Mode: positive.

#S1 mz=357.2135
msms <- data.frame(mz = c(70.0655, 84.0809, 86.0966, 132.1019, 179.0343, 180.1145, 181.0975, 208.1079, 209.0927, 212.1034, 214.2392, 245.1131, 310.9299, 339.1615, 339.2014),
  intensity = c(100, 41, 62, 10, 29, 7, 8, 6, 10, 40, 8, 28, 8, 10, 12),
  annotation = c("C4H8N+", "C5H10N+", "C5H12N+", "C6H14NO2+", "C9H7O4+", NA, "C9H13N2O2+", "C10H14N3O2+", "C10H13N2O3+", "C9H14N3O3+", NA, "C10H17N2O5+", NA, NA, NA))
-> C16H29N4O5+; most likely C16H28N4O5 as [M+H]+. No structure assigned. (p = 0.86). Elutes at 53 s.

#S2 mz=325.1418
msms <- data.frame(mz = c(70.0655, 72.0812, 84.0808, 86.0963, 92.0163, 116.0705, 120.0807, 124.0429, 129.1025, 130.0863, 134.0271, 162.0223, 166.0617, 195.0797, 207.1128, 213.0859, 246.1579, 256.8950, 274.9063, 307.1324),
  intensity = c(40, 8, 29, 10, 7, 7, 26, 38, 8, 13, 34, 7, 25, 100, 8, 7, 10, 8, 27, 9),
  annotation = c("C4H8N+", "C4H10N+", "C5H10N+", "C5H12N+", "C2H6NOS+", "C5H10NO2+", "C8H10N+", "C3H10NO2S+", "C6H13N2O+", "C6H12NO2+", "C4H8NO2S+", "C5H8NO3S+", "C9H10O3+•", "C6H15N2O3S+", "C11H15N2O2+", NA, NA, NA, NA, "C12H23N2O5S+"))
-> Ion formula probably C12H25N2O6S+. (p = 0.64). Elutes at 57 s.

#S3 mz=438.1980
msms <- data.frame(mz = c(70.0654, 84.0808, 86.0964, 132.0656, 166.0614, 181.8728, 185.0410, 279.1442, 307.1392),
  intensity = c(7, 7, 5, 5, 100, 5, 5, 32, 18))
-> The ion is C18H32NO11+. This scan alone may not settle the call. Elutes at 63 s.

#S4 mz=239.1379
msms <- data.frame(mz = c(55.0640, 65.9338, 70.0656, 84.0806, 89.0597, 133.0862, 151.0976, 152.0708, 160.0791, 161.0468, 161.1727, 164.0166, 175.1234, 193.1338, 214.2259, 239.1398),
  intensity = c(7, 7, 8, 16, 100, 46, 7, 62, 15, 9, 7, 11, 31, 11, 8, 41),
  annotation = c(NA, NA, "C4H8N+", "C5H10N+", NA, NA, NA, "C8H10NO2+", NA, NA, NA, NA, "C11H15N2+", "C11H17N2O+", NA, "precursor"))
-> Ion formula probably C12H19N2O3+. (p = 0.73). Elutes at 82 s.

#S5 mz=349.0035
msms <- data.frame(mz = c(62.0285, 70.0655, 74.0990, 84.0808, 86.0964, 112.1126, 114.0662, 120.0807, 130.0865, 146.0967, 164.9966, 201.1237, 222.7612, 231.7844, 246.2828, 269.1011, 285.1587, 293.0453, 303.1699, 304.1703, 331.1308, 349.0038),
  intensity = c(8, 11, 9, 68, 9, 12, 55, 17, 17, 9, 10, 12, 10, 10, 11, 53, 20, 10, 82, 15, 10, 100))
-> Ion formula probably C11H10N4NaO4S2+. Another ion of the same compound would help confirm this. Elutes at 83 s.

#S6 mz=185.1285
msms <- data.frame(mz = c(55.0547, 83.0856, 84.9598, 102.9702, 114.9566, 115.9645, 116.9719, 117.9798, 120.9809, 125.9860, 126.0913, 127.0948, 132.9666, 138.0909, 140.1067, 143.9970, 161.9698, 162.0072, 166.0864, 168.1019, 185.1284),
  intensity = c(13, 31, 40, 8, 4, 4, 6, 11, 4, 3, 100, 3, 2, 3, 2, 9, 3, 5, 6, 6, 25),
  annotation = c("C4H7+", "C6H11+", NA, NA, NA, NA, NA, NA, NA, NA, "C7H12NO+", NA, NA, NA, NA, NA, NA, NA, NA, "C9H14NO2+", "precursor"))
-> Ion formula probably C9H17N2O2+. Possibly formed in the source. (p = 0.78). Elutes at 97 s.

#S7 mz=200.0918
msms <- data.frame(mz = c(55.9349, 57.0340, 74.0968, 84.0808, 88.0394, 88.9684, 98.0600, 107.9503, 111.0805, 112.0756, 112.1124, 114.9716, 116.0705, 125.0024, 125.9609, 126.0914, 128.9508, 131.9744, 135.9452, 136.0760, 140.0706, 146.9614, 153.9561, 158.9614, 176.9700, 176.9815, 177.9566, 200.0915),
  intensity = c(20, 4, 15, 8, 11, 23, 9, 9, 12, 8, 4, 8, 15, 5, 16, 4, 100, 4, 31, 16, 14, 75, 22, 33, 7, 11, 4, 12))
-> Reads as inorganic or metal-containing ion. (p = 0.80). Elutes at 118 s.

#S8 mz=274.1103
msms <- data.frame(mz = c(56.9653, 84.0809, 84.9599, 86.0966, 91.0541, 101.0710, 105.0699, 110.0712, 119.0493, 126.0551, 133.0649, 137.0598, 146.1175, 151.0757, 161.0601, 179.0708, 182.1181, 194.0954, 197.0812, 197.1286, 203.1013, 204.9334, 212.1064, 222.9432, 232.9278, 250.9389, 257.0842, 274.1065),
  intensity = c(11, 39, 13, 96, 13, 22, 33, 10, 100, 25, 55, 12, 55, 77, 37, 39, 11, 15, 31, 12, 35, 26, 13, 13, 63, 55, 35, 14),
  annotation = c(NA, NA, NA, NA, "C7H7+", NA, "C8H9+", NA, "C8H7O+", NA, "C9H9O+", "C8H9O2+", NA, "C9H11O2+", "C10H9O2+", "C10H11O3+", "C10H16NO2+", NA, "C10H13O4+", NA, NA, NA, NA, NA, NA, NA, "C12H17O4S+", NA))
-> Ion formula probably C12H20NO4S+. This scan alone may not settle the call. (p = 0.69). Elutes at 128 s.
